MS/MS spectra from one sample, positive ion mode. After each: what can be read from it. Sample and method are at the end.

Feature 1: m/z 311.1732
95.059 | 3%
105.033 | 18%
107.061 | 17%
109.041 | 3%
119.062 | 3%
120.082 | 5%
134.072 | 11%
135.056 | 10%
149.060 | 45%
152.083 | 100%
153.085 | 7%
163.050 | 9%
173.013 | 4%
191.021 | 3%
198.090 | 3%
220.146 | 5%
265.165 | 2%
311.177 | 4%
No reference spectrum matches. Ranked ion formulas (unconfirmed): C19H23N2O2+, score 0.52; C14H23N4O4+, score 0.09. The first would be C19H22N2O2 as [M+H]+. Retention 0.5 min.

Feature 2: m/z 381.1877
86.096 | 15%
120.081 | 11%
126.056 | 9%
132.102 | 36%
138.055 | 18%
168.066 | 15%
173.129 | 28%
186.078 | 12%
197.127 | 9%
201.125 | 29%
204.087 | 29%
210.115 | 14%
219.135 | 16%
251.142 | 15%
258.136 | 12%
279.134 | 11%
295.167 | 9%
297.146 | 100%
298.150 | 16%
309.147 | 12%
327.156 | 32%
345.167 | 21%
Ion C15H29N2O9+, likely [M+H]+ of C15H28N2O9; structure open. Retention 0.5 min.

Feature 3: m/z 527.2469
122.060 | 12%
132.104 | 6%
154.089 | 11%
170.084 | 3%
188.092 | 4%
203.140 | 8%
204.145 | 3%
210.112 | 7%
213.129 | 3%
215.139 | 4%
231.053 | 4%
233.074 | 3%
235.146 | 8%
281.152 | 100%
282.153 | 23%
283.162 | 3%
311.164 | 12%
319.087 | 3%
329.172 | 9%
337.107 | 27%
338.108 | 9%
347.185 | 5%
Ion C21H39N2O13+, likely [M+H]+ of C21H38N2O13; structure open. Retention 0.8 min.

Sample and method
Organism: Homo sapiens
MS platform: maXis
Preparation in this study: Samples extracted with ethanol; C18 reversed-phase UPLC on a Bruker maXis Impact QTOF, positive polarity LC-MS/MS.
Run details: material: feces; clinical group: healthy late preterm infant; method: C18 RP-UPLC maXis Impact positive mode
Tags: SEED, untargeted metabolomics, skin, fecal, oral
